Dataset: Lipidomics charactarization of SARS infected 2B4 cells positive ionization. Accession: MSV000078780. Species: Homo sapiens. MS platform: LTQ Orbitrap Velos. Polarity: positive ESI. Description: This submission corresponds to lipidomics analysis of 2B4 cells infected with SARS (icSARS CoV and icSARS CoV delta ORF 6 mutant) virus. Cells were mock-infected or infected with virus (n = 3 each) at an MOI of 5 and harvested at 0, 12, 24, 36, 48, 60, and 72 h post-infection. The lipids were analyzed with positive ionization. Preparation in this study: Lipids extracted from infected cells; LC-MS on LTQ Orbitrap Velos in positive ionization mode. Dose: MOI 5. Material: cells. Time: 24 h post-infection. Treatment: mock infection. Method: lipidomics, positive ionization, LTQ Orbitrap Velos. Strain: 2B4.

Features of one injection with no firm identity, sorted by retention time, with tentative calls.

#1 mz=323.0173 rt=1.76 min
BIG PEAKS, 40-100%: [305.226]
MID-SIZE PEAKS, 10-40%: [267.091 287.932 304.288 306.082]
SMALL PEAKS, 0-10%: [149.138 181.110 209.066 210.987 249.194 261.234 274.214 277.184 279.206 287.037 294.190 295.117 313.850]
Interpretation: Best ion formula, uncertain: C9H13N2O7P2+. Much of the strong signal is not assigned to this ion.

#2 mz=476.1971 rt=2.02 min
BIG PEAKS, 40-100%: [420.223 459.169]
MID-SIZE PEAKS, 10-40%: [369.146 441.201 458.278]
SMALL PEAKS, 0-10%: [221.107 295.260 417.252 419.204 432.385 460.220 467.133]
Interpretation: Tentative formulas, best first: C25H29F3N3OS+ (score 0.14, explains 47%).

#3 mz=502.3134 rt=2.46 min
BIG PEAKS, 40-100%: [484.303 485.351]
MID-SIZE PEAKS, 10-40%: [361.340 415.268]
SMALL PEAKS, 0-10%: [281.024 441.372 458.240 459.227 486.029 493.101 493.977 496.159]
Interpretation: Best ion formula, uncertain: C29H44NO6+. A better scan would help confirm this. Much of the strong signal is not assigned to this ion.

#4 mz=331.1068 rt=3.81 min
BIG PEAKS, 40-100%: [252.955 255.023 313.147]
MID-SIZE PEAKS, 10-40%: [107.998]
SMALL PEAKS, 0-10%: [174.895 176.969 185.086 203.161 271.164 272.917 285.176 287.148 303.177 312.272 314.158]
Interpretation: Best ion formula, uncertain: C20H15N2O3+. A better scan would help confirm this. Much of the strong signal is not assigned to this ion.

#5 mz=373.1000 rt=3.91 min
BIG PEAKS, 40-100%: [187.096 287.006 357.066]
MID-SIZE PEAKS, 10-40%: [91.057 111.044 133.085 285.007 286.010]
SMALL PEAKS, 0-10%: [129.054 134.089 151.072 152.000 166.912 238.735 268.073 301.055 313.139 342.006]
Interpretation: Low-mass fragments fit 129.054 C6H9O3+, 111.044 C6H7O2+.

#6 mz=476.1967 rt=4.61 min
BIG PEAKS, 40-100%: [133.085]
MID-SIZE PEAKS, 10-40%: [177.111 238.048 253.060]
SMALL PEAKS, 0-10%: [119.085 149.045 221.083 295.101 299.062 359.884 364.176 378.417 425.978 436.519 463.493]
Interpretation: Tentative formulas, best first: C18H30N5O10+ (score 0.15, explains 70%). Low-mass fragments fit 149.045 C6H5N4O+, 133.085 C6H13O3+. Possible markers: 133.085 (polyethylene glycol unit).

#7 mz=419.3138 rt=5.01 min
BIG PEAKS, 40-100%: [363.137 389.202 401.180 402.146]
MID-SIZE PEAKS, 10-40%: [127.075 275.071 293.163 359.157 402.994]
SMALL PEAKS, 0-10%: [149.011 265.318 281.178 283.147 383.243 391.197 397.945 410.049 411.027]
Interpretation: Best ion formula, uncertain: C26H43O4+. Much of the strong signal is not assigned to this ion.

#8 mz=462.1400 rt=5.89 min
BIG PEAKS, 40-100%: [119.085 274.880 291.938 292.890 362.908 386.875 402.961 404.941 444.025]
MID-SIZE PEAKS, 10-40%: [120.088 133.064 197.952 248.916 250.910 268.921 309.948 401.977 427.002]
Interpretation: Low-mass fragments fit 119.085 C9H11+.

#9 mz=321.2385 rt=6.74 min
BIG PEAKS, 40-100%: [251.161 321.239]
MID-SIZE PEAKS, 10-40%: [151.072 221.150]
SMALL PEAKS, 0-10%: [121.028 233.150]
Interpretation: Best ion formula, uncertain: C18H34NaO3+. A better scan would help confirm this. (p = 0.79).
Assigned peaks: 151.072: C7H12NaO2+ (C11H22O lost) | 221.150: C12H22NaO2+ (C6H12O lost) | 233.150: C13H22NaO2+ (C5H12O lost) | 251.161: C13H24NaO3+ (C5H10 lost) | 321.239: C18H34NaO3+ precursor

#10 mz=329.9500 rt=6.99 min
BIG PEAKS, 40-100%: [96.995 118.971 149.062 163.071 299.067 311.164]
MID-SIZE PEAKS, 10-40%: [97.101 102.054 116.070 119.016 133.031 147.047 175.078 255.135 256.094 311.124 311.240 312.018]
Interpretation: Low-mass fragments fit 116.070 C5H10NO2+, 102.054 C4H8NO2+, 97.101 C7H13+.

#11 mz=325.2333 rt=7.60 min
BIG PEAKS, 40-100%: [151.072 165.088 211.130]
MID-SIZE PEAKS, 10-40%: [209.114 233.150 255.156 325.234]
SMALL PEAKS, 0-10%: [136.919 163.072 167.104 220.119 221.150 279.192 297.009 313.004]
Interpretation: Tentative formulas, best first: C17H34NaO4+ (score 0.08, explains 71%).

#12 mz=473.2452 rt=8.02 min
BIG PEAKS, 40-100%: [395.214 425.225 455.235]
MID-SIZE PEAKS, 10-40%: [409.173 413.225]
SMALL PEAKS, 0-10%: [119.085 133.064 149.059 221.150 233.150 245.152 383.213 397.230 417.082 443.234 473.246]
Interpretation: Precursor loses H2O to 455.235, C2H4O2 to 413.225. Low-mass fragments fit 119.085 C9H11+.

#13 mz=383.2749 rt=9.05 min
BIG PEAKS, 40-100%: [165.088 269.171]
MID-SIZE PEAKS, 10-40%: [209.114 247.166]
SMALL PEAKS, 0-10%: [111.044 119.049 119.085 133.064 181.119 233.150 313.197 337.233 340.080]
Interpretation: Low-mass fragments fit 119.085 C9H11+.

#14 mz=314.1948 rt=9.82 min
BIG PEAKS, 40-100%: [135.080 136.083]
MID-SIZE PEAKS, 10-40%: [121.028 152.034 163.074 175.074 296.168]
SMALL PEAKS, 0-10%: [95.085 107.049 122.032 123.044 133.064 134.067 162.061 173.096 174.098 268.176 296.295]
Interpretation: Best ion formula, uncertain: C16H28NO5+. This spectrum alone may not be enough to confirm it. (p = 0.58).
Assigned peaks: 95.085: C7H11+ | 107.049: C7H7O+ | 121.028: C7H5O2+ (C9H23NO3 lost) | 123.044: C7H7O2+ (C9H21NO3 lost) | 133.064: C9H9O+ (C7H19NO4 lost) | 135.080: C9H11O+ (C7H17NO4 lost) | 152.034: C7H6NO3+ (C9H22O2 lost) | 163.074: C10H11O2+ (C6H17NO3 lost)

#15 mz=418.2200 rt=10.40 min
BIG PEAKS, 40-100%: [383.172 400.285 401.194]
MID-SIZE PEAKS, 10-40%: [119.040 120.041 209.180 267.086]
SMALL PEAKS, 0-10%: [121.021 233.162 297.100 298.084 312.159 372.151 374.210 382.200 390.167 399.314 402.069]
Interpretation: Best ion formula, uncertain: C23H32NO6+.

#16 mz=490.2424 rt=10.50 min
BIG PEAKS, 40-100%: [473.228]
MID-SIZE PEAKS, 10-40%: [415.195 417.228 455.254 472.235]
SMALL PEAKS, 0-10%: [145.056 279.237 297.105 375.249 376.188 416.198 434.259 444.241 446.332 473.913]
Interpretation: Best ion formula, uncertain: C27H32N5O4+. Much of the strong signal is not assigned to this ion.

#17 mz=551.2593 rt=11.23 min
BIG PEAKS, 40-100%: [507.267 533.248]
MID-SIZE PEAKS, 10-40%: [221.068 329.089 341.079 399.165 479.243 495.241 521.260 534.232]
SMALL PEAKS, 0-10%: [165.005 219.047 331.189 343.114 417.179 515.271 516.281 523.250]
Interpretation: Best ion formula, uncertain: C30H40NaO8+. A better scan would help confirm this.

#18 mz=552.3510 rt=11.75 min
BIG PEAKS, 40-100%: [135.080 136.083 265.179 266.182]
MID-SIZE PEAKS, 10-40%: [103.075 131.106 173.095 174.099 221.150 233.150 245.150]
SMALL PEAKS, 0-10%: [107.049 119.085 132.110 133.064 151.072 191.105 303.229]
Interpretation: Low-mass fragments fit 135.080 C9H11O+, 131.106 C7H15O2+, 119.085 C9H11+, 107.049 C7H7O+, 103.075 C5H11O2+.

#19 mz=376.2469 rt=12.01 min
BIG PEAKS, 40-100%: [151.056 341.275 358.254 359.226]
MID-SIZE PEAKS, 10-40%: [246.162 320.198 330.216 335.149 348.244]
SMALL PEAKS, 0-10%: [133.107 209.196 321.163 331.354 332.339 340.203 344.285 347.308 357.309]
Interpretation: Best ion formula, uncertain: C22H34NO4+. Much of the strong signal is not assigned to this ion.

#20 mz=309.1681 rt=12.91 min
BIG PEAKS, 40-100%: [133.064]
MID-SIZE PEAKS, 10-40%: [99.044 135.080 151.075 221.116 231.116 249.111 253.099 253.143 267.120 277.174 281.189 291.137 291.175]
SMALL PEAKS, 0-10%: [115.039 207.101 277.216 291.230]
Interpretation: Best ion formula, uncertain: C17H25O5+. This spectrum alone may not be enough to confirm it. (p = 0.57).
Assigned peaks: 99.044: C5H7O2+ | 115.039: C5H7O3+ (C12H18O2 lost) | 133.064: C9H9O+ (C8H16O4 lost) | 135.080: C9H11O+ (C8H14O4 lost) | 151.075: C9H11O2+ (C8H14O3 lost) | 207.101: C12H15O3+ (C5H10O2 lost) | 221.116: C13H17O3+ (C4H8O2 lost) | 249.111: C14H17O4+ (C3H8O lost) | 253.143: C14H21O4+ (C3H4O lost)

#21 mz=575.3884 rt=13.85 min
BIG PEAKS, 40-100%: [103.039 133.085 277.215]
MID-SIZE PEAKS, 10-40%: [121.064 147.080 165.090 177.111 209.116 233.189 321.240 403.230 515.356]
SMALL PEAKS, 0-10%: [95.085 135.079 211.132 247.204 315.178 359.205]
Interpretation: Tentative formulas, best first: C29H55N2O9+ (score 0.21, explains 100%). Low-mass fragments fit 133.085 C6H13O3+, 121.064 C8H9O+, 103.039 C4H7O3+, 95.085 C7H11+. Possible markers: 133.085 (polyethylene glycol unit).

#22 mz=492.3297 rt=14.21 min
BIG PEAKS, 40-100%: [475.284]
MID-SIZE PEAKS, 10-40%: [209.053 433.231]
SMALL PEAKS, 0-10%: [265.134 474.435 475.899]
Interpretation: Composition C28H46NO6+; not identified further. A better scan would help confirm this. Much of the strong signal is not assigned to this ion.

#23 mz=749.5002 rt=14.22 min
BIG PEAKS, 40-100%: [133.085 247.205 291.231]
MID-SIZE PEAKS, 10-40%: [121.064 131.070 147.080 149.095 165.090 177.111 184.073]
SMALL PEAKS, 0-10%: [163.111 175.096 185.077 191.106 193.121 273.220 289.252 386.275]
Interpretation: Tentative formulas, best first: C39H73O13+ (score 0.62, explains 94%). Top candidate: [M+H]+ of C39H72O13. Under C39H73O13+: fragments: 291.231 C19H31O2+, 289.252 C20H33O+, 273.220 C19H29O+, 247.205 C17H27O+, 193.121 C12H17O2+, 191.106 C12H15O2+, 177.111 C8H17O4+, 175.096 C8H15O4+, 165.090 C10H13O2+, 163.111 C11H15O+, 149.095 C10H13O+, 147.080 C10H11O+, 133.085 C6H13O3+, 131.070 C6H11O3+, 121.064 C8H9O+.

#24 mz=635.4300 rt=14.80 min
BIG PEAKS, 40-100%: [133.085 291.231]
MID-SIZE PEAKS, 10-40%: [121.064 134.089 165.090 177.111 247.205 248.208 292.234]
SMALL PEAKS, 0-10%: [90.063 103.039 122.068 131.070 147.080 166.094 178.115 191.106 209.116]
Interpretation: Low-mass fragments fit 133.085 C6H13O3+, 131.070 C6H11O3+, 121.064 C8H9O+, 103.039 C4H7O3+. Possible markers: 133.085 (polyethylene glycol unit).

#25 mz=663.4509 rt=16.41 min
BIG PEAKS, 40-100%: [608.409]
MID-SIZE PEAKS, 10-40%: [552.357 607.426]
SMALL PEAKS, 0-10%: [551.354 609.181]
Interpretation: Composition C42H64O4P+; not identified further. A better scan would help confirm this.
